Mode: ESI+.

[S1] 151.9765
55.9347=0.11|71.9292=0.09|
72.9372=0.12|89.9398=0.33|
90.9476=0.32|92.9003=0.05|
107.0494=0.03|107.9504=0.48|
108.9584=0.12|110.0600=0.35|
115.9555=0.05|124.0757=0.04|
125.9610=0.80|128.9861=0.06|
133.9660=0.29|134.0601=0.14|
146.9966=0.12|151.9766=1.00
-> Likely inorganic or metal-containing ion. Estimated probability 0.80. Retention 163 s.

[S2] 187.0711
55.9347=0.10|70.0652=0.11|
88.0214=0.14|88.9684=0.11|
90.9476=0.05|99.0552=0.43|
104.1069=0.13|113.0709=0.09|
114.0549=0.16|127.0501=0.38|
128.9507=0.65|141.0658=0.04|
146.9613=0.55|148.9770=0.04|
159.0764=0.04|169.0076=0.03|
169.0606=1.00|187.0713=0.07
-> Likely formula C7H10N2O4 ([M+H]+, ion C7H11N2O4+). Estimated probability 0.75. Retention 162 s.
Annotated peaks: 187.0713: C7H11N2O4+ (precursor) | 169.0606: C7H9N2O3+ (loss of H2O) | 159.0764: C6H11N2O3+ (loss of CO) | 127.0501: C5H7N2O2+ (loss of C2H4O2) | 114.0549: C5H8NO2+ (loss of C2H3NO2) | 113.0709: C5H9N2O+ (loss of C2H2O3) | 99.0552: C4H7N2O+ (loss of C3H4O3) | 70.0652: C4H8N+
Structure candidates for C7H10N2O4 [M+H]+, most likely first: aspartyl-alanyl-diketopiperazine, CC1NC(=O)C(CC(=O)O)NC1=O (0.18) | not listed (0.82)

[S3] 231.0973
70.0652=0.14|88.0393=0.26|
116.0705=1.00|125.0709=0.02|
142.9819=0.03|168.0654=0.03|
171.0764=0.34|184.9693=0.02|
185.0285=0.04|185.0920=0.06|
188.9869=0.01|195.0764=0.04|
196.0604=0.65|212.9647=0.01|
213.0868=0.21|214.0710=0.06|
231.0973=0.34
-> Likely Aspartyl-proline, NC(CC(=O)O)C(=O)N1CCCC1C(=O)O or a close isomer (C9H14N2O5, [M+H]+). Class: Carboxylic acids and derivatives. Estimated probability 0.71. Retention 163 s.
Annotated peaks: 231.0973: C9H15N2O5+ (precursor) | 214.0710: C9H12NO5+ (loss of NH3) | 213.0868: C9H13N2O4+ (loss of H2O) | 196.0604: C9H10NO4+ (loss of H2O + NH3) | 195.0764: C9H11N2O3+ (loss of 2 H2O) | 185.0920: C8H13N2O3+ (loss of CH2O2) | 171.0764: C7H11N2O3+ (loss of C2H4O2) | 116.0705: C5H10NO2+ | 88.0393: C3H6NO2+ | 70.0652: C4H8N+
Structure candidates for C9H14N2O5 [M+H]+, most likely first: Aspartyl-proline, NC(CC(=O)O)C(=O)N1CCCC1C(=O)O (0.71) | not listed (0.29)

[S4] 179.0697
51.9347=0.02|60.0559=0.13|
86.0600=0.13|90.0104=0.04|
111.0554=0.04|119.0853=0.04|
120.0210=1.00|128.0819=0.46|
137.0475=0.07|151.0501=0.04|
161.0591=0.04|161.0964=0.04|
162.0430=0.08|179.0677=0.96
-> By mass alone: 128.0819 C5H10N3O+, 86.0600 C4H8NO+. Formula: undetermined. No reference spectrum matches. Retention 170 s.

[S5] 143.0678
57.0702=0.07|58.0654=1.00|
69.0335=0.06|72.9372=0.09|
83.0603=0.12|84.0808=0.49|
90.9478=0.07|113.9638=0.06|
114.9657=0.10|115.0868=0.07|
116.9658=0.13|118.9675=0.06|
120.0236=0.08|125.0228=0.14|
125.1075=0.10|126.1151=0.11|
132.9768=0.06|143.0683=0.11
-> By mass alone: 83.0603 C4H7N2+, 69.0335 C4H5O+, 57.0702 C4H9+. Formula: undetermined. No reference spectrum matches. Retention 170 s.

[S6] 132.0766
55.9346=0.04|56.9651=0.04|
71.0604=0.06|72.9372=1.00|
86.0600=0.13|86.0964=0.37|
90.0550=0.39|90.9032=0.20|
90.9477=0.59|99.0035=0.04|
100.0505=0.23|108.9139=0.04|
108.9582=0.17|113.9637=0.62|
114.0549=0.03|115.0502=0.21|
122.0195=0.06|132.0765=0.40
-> Likely formula C4H9N3O2 ([M+H]+, ion C4H10N3O2+). Much of the strong signal is not assigned to this ion. Retention 172 s.

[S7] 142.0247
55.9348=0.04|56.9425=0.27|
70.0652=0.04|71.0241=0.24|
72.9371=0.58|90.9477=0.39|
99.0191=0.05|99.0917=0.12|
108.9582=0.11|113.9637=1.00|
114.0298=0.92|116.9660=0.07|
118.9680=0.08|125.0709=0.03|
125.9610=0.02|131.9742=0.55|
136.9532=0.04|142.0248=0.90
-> Likely inorganic or metal-containing ion. Estimated probability 0.80. Retention 165 s.

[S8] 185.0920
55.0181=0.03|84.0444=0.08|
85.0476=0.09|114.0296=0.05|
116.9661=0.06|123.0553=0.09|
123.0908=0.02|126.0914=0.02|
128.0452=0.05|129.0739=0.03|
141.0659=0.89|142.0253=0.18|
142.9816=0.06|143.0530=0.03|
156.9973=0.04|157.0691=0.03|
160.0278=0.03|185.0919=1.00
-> Likely formula C8H12N2O3 ([M+H]+, ion C8H13N2O3+). Estimated probability 0.88. Retention 166 s.
Annotated peaks: 185.0919: C8H13N2O3+ (precursor) | 141.0659: C6H9N2O2+ (loss of C2H4O) | 123.0553: C6H7N2O+ (loss of C2H6O2) | 84.0444: C4H6NO+
Structure candidates for C8H12N2O3 [M+H]+, most likely first: Cc1cc(C(=O)OCCO)nn1C (in silico) (0.20) | not listed (0.80)

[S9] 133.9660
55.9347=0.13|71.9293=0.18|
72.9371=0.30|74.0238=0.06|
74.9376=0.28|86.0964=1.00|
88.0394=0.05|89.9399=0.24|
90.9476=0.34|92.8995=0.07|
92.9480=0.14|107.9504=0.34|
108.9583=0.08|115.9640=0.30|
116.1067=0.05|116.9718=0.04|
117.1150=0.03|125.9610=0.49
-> Likely inorganic or metal-containing ion. Estimated probability 0.80. Retention 163 s.

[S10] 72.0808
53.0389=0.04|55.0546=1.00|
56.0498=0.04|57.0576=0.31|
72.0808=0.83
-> The ion is C4H10N+. Estimated probability 1.00. Retention 167 s.
Annotated peaks: 72.0808: C4H10N+ (precursor) | 56.0498: C3H6N+ (loss of CH4) | 55.0546: C4H7+ (loss of NH3)

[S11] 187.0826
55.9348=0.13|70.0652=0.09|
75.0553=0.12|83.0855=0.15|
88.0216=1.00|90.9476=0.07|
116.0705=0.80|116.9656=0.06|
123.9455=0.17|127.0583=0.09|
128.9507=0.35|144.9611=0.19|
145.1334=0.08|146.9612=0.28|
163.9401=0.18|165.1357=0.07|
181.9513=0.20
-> The ion is C6H11N4O3+. A better scan would help confirm this. Retention 168 s.

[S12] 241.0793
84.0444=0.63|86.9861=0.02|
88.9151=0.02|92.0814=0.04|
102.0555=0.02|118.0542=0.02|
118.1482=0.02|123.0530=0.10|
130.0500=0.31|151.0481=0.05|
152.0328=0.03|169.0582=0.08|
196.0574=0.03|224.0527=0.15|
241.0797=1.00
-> [M+Na]+ of C8H14N2O5; best candidate, uncertain: N-lactoylglutamine, CC(O)C(=O)NC(CCC(N)=O)C(=O)O. Estimated probability 0.52. Retention 171 s.
Annotated peaks: 241.0797: C8H14N2NaO5+ (precursor) | 224.0527: C8H11NNaO5+ (loss of NH3) | 196.0574: C7H11NNaO4+ (loss of CH3NO) | 169.0582: C5H10N2NaO3+ (loss of C3H4O2) | 152.0328: C5H7NNaO3+ (loss of C3H7NO2) | 151.0481: C5H8N2NaO2+ (loss of C3H6O3) | 130.0500: C5H8NO3+ | 123.0530: C4H8N2NaO+ | 84.0444: C4H6NO+
Structure candidates for C8H14N2O5 [M+Na]+, most likely first: N-lactoylglutamine, CC(O)C(=O)NC(CCC(N)=O)C(=O)O (0.52) | not listed (0.48)

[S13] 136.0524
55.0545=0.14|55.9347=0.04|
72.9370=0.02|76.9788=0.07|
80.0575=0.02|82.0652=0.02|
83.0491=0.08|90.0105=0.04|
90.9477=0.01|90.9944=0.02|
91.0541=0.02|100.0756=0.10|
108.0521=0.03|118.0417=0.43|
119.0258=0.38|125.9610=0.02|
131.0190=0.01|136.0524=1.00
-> Best ion formula, uncertain: C5H11ClNO+. Estimated probability 0.66. Retention 166 s.
Annotated peaks: 136.0524: C5H11ClNO+ (precursor) | 119.0258: C5H8ClO+ (loss of NH3) | 118.0417: C5H9ClN+ (loss of H2O) | 100.0756: C5H10NO+ (loss of HCl) | 90.9944: C3H4ClO+ (loss of C2H7N) | 90.0105: C3H5ClN+ (loss of C2H6O) | 82.0652: C5H8N+ (loss of H3ClO) | 76.9788: C2H2ClO+ (loss of C3H9N) | 55.0545: C4H7+ (loss of CH4ClNO)
Structure candidates for C5H10ClNO [M+H]+, most likely first: 5-aminopentanoyl chloride, NCCCCC(=O)Cl (0.15) | 5-amino-1-chloropentan-2-one, NCCCC(=O)CCl (0.08) | 2-aminopentanoyl chloride, CCCC(N)C(=O)Cl (0.04) | not listed (0.73)

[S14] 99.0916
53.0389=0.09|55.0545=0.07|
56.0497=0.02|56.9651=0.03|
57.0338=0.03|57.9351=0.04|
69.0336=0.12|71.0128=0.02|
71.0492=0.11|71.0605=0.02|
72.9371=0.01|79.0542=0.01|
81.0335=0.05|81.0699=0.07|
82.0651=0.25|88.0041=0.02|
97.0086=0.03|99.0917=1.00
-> Likely formula C5H10N2 ([M+H]+, ion C5H11N2+). Retention 172 s.

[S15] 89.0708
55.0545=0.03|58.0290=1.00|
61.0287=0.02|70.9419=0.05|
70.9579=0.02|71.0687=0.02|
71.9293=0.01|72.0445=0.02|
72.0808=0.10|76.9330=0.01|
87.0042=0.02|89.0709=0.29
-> Likely 1,3-Dimethylurea, CNC(=O)NC (C3H8N2O, [M+H]+). Estimated probability 0.77. Retention 162 s.
Annotated peaks: 89.0709: C3H9N2O+ (precursor) | 58.0290: C2H4NO+ (loss of CH5N)
Structure candidates for C3H8N2O [M+H]+, most likely first: 1,3-Dimethylurea, CNC(=O)NC (0.77) | not listed (0.23)

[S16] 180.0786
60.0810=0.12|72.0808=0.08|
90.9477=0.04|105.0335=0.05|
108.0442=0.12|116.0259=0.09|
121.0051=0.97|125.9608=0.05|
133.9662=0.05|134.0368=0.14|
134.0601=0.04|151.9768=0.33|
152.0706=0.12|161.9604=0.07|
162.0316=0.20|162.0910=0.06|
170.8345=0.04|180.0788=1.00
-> Best ion formula, uncertain: C8H15KNO+. This ion alone may not settle the call. Estimated probability 0.58. Retention 165 s.
Annotated peaks: 180.0788: C8H15KNO+ (precursor) | 134.0368: C6H9KN+ (loss of C2H6O) | 121.0051: C5H6KO+ (loss of C3H9N) | 72.0808: C4H10N+ | 60.0810: C3H10N+

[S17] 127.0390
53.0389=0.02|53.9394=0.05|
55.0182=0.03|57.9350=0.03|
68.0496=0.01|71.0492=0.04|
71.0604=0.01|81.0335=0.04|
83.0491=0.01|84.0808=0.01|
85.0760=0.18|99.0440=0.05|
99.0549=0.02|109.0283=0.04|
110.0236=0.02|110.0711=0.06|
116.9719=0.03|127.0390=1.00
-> The ion is C6H7O3+. Retention 162 s.

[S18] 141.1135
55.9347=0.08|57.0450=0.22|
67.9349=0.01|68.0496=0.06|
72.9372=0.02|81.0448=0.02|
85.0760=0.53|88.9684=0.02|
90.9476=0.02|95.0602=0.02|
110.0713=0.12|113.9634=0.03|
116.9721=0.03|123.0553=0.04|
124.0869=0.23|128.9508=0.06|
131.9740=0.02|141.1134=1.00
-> Likely formula C6H12N4 ([M+H]+, ion C6H13N4+). Estimated probability 0.89. Retention 168 s.
Annotated peaks: 141.1134: C6H13N4+ (precursor) | 124.0869: C6H10N3+ (loss of NH3) | 110.0713: C5H8N3+ (loss of CH5N) | 85.0760: C4H9N2+ (loss of C2H4N2) | 68.0496: C4H6N+ (loss of C2H7N3) | 57.0450: C2H5N2+ (loss of C4H8N2)

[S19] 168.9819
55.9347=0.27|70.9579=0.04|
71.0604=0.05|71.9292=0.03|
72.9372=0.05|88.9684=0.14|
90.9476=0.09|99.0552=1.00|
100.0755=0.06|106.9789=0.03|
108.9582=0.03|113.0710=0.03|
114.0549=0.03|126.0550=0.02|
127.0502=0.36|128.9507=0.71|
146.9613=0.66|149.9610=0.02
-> Reads as iron adduct ion (FeC5H7NO2+). Estimated probability 0.97. Retention 163 s.

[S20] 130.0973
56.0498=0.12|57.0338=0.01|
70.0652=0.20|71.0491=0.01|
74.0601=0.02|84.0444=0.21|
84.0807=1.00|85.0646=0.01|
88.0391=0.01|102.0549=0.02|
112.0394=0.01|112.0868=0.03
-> The ion is C5H12N3O+. Retention 162 s.

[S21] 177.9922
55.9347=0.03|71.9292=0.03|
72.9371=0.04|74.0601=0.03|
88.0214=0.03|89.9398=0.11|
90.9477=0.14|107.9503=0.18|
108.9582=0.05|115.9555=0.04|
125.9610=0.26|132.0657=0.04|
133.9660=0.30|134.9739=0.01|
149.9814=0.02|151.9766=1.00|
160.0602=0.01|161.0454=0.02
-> Likely inorganic or metal-containing ion. Estimated probability 0.80. Retention 163 s.

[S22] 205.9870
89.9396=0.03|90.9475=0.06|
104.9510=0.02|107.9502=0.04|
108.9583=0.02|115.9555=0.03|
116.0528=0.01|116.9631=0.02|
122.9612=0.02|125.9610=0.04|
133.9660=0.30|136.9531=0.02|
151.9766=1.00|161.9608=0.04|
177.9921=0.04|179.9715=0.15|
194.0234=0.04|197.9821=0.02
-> Likely inorganic or metal-containing ion. Estimated probability 0.80. Retention 162 s.

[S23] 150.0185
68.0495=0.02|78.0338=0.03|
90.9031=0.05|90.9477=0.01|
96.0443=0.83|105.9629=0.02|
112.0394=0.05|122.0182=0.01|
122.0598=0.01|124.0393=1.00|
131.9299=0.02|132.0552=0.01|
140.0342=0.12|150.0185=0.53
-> The ion is C7H4NO3+. Much of the strong signal is not assigned to this ion. Retention 165 s.

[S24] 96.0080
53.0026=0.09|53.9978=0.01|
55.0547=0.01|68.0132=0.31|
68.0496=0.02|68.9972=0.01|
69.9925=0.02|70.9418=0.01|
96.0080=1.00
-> Likely formula C4HNO2 ([M+H]+, ion C4H2NO2+). Estimated probability 0.83. Retention 161 s.
Annotated peaks: 96.0080: C4H2NO2+ (precursor) | 69.9925: C2NO2+ (loss of C2H2) | 68.0132: C3H2NO+ (loss of CO) | 53.0026: C3HO+ (loss of HNCO)
Structure candidates for C4HNO2 [M+H]+, most likely first: prop-2-ynoyl isocyanate, C#CC(=O)N=C=O (0.38) | 3,4-didehydropyrrole-2,5-dione, O=C1C#CC(=O)N1 (0.04) | not listed (0.58)

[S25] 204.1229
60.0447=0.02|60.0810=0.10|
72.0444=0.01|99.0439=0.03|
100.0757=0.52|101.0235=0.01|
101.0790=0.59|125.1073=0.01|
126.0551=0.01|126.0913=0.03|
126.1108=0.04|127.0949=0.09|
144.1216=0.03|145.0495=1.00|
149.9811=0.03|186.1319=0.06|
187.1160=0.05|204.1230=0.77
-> Likely formula C9H18NO4 ([M]+, ion C9H18NO4+). Estimated probability 0.74. Retention 161 s.
Annotated peaks: 204.1230: C9H18NO4+ (precursor) | 145.0495: C6H9O4+ (loss of C3H9N) | 100.0757: C5H10NO+ | 60.0810: C3H10N+
Structure candidates for C9H18NO4 [M]+, most likely first: Succinylmonocholine, C[N+](C)(C)CCOC(=O)CCC(=O)O (0.39) | not listed (0.61)

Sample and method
Organism: Homo sapiens
Preparation in this study: UHPLC-MS/MS on Vanquish with Q-Exactive Orbitrap, positive polarity, data-dependent MS2 with different intensity/exclusion settings (IE0, IE1, IE2); pooled reference materials.
Method: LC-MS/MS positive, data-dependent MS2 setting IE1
Material: cord serum
Dataset: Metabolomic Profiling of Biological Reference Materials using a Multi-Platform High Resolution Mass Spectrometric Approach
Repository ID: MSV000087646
